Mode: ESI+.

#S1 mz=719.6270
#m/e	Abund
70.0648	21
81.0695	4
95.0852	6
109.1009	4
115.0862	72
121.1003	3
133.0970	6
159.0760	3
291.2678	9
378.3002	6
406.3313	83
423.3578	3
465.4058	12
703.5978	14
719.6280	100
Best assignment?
C44H83N2O5+; most likely C44H82N2O5 as [M+H]+. No structure assigned. Likely class: Carboxylic acids and derivatives. RT 1337 s.
Possible structures for C44H82N2O5 [M+H]+ (probability): CCCCCCCCC=CC(CCCCCCCCC(=O)NC(CCCN)C(=O)O)OC(=O)CCCCCCCC=CCCCCCCCCC: 0.22 | CCCCCCCCC=CCCCCCCCC(CC(=O)NC(CCCN)C(=O)O)OC(=O)CCCCCCCC=CCCCCCCCCC (in silico): 0.03 | other: 0.75
Peak assignments: 719.6280: C44H83N2O5+ precursor | 703.5978: C43H79N2O5+ (loss of CH4) | 465.4058: C28H53N2O3+ | 423.3578: C25H47N2O3+ | 406.3313: C25H44NO3+ | 378.3002: C23H40NO3+ | 291.2678: C20H35O+ | 133.0970: C5H13N2O2+ | 115.0862: C5H11N2O+ | 109.1009: C8H13+ | 95.0852: C7H11+ | 81.0695: C6H9+ | 70.0648: C4H8N+

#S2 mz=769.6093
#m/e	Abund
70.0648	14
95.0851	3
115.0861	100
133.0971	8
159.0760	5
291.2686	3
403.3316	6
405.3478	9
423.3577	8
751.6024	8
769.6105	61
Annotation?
Low-mass fragments fit 159.0760 C6H11N2O3+, 133.0971 C5H13N2O2+, 115.0861 C5H11N2O+, 70.0648 C4H8N+. RT 1342 s.

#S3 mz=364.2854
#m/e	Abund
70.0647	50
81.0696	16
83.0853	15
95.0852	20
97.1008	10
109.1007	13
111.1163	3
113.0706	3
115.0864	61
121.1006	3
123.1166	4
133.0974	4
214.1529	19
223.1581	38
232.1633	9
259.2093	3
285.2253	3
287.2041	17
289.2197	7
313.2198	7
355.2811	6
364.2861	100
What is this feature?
Low-mass fragments fit 123.1166 C9H15+, 121.1006 C9H13+, 115.0864 C5H11N2O+, 113.0706 C5H9N2O+, 111.1163 C8H15+, 109.1007 C8H13+, 97.1008 C7H13+, 95.0852 C7H11+, 83.0853 C6H11+, 81.0696 C6H9+, 70.0647 C4H8N+. Commonly read as 70.0647 (proline immonium), though other structures fit. RT 1285 s.

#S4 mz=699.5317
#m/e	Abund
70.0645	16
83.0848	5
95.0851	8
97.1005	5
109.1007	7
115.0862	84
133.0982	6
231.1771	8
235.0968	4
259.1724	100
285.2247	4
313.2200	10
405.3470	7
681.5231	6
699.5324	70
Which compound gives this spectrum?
Low-mass fragments fit 115.0862 C5H11N2O+, 109.1007 C8H13+, 97.1005 C7H13+, 95.0851 C7H11+, 70.0645 C4H8N+. Commonly read as 70.0645 (proline immonium), though other structures fit. RT 1247 s.

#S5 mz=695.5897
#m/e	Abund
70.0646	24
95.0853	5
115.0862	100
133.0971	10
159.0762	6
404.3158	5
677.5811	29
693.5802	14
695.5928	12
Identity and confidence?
Candidate ion formulas, none certain: C41H79N2O6+ (93% of fragment height). Losses from the precursor: H2O to 677.5811. Low-mass fragments fit 159.0762 C6H11N2O3+, 115.0862 C5H11N2O+, 70.0646 C4H8N+. Commonly read as 70.0646 (proline immonium), though other structures fit. RT 1324 s.

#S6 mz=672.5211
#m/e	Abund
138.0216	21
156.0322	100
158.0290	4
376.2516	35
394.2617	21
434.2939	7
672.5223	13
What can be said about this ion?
Candidate ion formulas, none certain: C38H74NO6S+ (94% of fragment height). RT 1159 s.

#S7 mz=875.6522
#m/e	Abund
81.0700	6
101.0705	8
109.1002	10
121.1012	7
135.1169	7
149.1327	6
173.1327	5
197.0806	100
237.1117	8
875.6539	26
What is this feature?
Low-mass fragments fit 173.1327 C13H17+, 149.1327 C11H17+, 135.1169 C10H15+, 121.1012 C9H13+, 101.0705 C4H9N2O+, 81.0700 C6H9+. RT 1275 s.

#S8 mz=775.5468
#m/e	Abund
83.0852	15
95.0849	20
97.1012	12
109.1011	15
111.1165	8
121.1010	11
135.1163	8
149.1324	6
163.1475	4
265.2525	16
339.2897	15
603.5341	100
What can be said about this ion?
Best ion formula, uncertain: C42H80O10P+. RT 1330 s.
Peak assignments: 603.5341: C39H71O4+ (loss of C3H9O6P) | 339.2897: C21H39O3+ | 265.2525: C18H33O+ | 149.1324: C11H17+ | 135.1163: C10H15+ | 121.1010: C9H13+ | 111.1165: C8H15+ | 109.1011: C8H13+ | 97.1012: C7H13+ | 95.0849: C7H11+ | 83.0852: C6H11+

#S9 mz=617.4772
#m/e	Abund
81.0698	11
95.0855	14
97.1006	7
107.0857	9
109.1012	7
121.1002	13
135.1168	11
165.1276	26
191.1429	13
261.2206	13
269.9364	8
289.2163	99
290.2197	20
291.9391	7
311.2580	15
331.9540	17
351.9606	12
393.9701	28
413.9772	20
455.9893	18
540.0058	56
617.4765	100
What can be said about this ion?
Low-mass fragments fit 165.1276 C11H17O+, 135.1168 C10H15+, 109.1012 C8H13+, 107.0857 C8H11+, 97.1006 C7H13+, 95.0855 C7H11+, 81.0698 C6H9+. RT 1198 s.

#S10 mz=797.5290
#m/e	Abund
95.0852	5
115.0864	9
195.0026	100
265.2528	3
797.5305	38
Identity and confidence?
Best ion formula, uncertain: C42H79NaO10P+. RT 1307 s.
Peak assignments: 797.5305: C42H79NaO10P+ precursor | 195.0026: C3H9NaO6P+ | 95.0852: C7H11+

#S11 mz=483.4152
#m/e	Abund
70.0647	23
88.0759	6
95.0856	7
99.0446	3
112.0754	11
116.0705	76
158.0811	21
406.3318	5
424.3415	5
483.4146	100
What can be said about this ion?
Best ion formula, uncertain: C28H55N2O4+. Likely class: Carboxylic acids and derivatives. RT 1077 s.
Peak assignments: 483.4146: C28H55N2O4+ precursor | 424.3415: C25H46NO4+ (loss of C3H9N) | 406.3318: C25H44NO3+ (loss of C3H11NO) | 158.0811: C7H12NO3+ | 116.0705: C5H10NO2+ | 112.0754: C6H10NO+ | 95.0856: C7H11+ | 88.0759: C4H10NO+ | 70.0647: C4H8N+

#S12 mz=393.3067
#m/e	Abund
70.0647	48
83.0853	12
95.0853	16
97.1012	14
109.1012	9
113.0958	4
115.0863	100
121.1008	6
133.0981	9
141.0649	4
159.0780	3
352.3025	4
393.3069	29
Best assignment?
Low-mass fragments fit 121.1008 C9H13+, 115.0863 C5H11N2O+, 109.1012 C8H13+, 97.1012 C7H13+, 95.0853 C7H11+, 83.0853 C6H11+, 70.0647 C4H8N+. Commonly read as 70.0647 (proline immonium), though other structures fit. RT 1269 s.

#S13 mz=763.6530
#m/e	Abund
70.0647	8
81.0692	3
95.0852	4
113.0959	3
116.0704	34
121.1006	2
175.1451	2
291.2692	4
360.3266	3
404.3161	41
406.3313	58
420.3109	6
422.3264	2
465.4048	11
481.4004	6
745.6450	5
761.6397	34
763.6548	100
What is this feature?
Best ion formula, uncertain: C46H87N2O6+. RT 1302 s.
Peak assignments: 763.6548: C46H87N2O6+ precursor | 745.6450: C46H85N2O5+ (loss of H2O) | 481.4004: C28H53N2O4+ | 465.4048: C28H53N2O3+ | 420.3109: C25H42NO4+ | 406.3313: C25H44NO3+ | 404.3161: C25H42NO3+ | 360.3266: C24H42NO+ | 291.2692: C20H35O+ | 116.0704: C5H10NO2+ | 113.0959: C7H13O+ | 95.0852: C7H11+ | 81.0692: C6H9+ | 70.0647: C4H8N+

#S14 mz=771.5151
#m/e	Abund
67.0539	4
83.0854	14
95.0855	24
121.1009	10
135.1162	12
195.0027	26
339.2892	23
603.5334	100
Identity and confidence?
Best ion formula, uncertain: C42H76O10P+. RT 1236 s.
Peak assignments: 603.5334: C39H71O4+ (loss of C3H5O6P) | 339.2892: C21H39O3+ | 135.1162: C10H15+ | 121.1009: C9H13+ | 95.0855: C7H11+ | 83.0854: C6H11+ | 67.0539: C5H7+

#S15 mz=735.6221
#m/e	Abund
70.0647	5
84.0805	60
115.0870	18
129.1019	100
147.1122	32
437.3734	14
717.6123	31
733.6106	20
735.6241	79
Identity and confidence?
Candidate ion formulas, none certain: C44H83N2O6+ (100% of fragment height). The first would be C44H82N2O6 as [M+H]+. If C44H83N2O6+: main product ions: 717.6123 C44H81N2O5+, 437.3734 C26H49N2O3+, 147.1122 C6H15N2O2+, 129.1019 C6H13N2O+, 115.0870 C5H11N2O+, 84.0805 C5H10N+, 70.0647 C4H8N+. Losses from the precursor: H2O to 717.6123. RT 1307 s.

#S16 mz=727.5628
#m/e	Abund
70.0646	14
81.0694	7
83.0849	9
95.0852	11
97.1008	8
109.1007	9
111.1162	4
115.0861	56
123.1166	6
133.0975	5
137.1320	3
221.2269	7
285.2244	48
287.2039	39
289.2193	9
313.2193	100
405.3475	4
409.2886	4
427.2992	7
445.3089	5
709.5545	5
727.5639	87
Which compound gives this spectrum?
Low-mass fragments fit 123.1166 C9H15+, 115.0861 C5H11N2O+, 109.1007 C8H13+, 97.1008 C7H13+, 95.0852 C7H11+, 83.0849 C6H11+, 81.0694 C6H9+, 70.0646 C4H8N+. RT 1287 s.

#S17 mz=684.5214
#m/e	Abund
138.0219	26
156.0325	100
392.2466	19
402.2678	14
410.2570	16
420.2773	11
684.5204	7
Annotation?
C39H74NO6S+; most likely C39H73NO6S as [M+H]+. No structure assigned. RT 1074 s.
Possible structures for C39H73NO6S [M+H]+ (probability): CCCCCCCCC=CCCCCCCCC(=O)NC(COC(=O)CCCCCCCC=CCCCCCCCC)CS(=O)(=O)O (in silico): 0.08 | CCCCCCCCC=CCCCCCCCC(=O)N(CC(O)CS(=O)(=O)O)C(=O)CCCCCCCC=CCCCCCCCC (in silico): 0.03 | other: 0.89
Peak assignments: 684.5204: C39H74NO6S+ precursor | 420.2773: C21H42NO5S+ | 410.2570: C19H40NO6S+ | 402.2678: C21H40NO4S+ | 392.2466: C19H38NO5S+ | 156.0325: C3H10NO4S+ | 138.0219: C3H8NO3S+

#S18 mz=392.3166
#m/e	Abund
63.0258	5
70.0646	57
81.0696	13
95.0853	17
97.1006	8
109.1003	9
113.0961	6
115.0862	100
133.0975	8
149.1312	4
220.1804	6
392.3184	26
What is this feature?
Low-mass fragments fit 115.0862 C5H11N2O+, 109.1003 C8H13+, 97.1006 C7H13+, 95.0853 C7H11+, 81.0696 C6H9+, 70.0646 C4H8N+. Commonly read as 70.0646 (proline immonium), though other structures fit. RT 1343 s.

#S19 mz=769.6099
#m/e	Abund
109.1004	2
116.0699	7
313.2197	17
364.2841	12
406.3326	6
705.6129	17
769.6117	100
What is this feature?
Low-mass fragments fit 116.0699 C5H10NO2+, 109.1004 C8H13+. RT 1271 s.

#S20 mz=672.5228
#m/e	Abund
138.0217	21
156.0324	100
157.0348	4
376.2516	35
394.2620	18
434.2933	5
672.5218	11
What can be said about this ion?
Candidate ion formulas, none certain: C38H74NO6S+ (93% of fragment height). RT 1101 s.

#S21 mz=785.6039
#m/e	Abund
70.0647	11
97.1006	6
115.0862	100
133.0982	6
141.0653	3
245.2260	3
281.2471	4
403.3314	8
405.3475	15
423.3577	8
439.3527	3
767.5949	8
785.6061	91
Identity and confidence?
Low-mass fragments fit 115.0862 C5H11N2O+, 97.1006 C7H13+, 70.0647 C4H8N+. RT 1271 s.

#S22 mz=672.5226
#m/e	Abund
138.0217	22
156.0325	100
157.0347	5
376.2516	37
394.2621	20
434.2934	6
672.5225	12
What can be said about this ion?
Candidate ion formulas, none certain: C38H74NO6S+ (94% of fragment height). RT 1072 s.

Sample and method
Sample origin: Ruegeria
MS platform: impact II
Preparation in this study: Cultures on agar or in broth extracted with 2:2:1 MeOH:EtOAc:H2O, wet or lyophilized; LC-MS/MS on a Bruker impact II QTOF.
Extract: Lyophilized
Medium: agar
Strain: Ofav3-42
Data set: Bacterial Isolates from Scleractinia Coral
